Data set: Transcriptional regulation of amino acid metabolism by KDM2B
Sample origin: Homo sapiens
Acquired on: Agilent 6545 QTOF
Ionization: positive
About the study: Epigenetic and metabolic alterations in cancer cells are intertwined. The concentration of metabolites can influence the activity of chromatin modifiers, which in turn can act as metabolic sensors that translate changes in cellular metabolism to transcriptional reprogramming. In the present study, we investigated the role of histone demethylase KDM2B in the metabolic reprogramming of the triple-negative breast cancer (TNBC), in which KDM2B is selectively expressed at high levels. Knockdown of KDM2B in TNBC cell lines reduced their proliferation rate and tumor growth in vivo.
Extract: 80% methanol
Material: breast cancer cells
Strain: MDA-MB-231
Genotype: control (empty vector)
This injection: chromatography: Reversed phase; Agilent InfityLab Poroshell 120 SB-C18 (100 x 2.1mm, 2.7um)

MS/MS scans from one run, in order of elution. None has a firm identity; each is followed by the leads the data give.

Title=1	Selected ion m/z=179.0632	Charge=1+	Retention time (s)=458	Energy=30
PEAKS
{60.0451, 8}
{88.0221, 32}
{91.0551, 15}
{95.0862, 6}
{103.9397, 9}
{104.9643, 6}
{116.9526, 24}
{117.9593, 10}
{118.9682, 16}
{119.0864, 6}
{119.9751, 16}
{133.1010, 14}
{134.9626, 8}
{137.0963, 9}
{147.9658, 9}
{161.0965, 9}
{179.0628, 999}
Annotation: Reads as inorganic or metal-containing ion. A better scan would help confirm this. (p = 0.78)

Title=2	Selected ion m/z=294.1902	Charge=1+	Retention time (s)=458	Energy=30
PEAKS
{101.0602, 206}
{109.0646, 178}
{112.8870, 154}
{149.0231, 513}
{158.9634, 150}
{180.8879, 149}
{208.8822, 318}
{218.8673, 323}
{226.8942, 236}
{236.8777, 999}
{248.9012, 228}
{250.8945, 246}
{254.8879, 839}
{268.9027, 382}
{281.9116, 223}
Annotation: Reads as inorganic or metal-containing ion. (p = 0.80)

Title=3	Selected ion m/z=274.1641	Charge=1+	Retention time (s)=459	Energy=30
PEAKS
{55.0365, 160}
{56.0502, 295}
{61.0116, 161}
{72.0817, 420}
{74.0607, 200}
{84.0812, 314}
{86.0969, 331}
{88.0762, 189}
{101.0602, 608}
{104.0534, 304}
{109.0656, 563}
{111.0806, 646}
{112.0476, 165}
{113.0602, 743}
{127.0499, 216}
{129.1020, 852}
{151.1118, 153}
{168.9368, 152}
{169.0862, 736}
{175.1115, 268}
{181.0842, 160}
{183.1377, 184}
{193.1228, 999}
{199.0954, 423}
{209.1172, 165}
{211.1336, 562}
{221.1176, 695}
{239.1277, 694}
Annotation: Best ion formula, uncertain: C13H24NO5+. (p = 0.58).
Assigned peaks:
  101.0602 = C5H9O2+
  109.0656 = C7H9O+
  111.0806 = C7H11O+
  113.0602 = C6H9O2+
  151.1118 = C10H15O+
  169.0862 = C9H13O3+
  175.1115 = C12H15O+ (loss of CH9NO4)
  183.1377 = C11H19O2+ (loss of C2H5NO3)
  193.1228 = C12H17O2+ (loss of CH7NO3)
  209.1172 = C12H17O3+ (loss of CH7NO2)
  211.1336 = C12H19O3+ (loss of CH5NO2)
  221.1176 = C13H17O3+ (loss of 2 H2O + NH3)
  239.1277 = C13H19O4+ (loss of H2O + NH3)
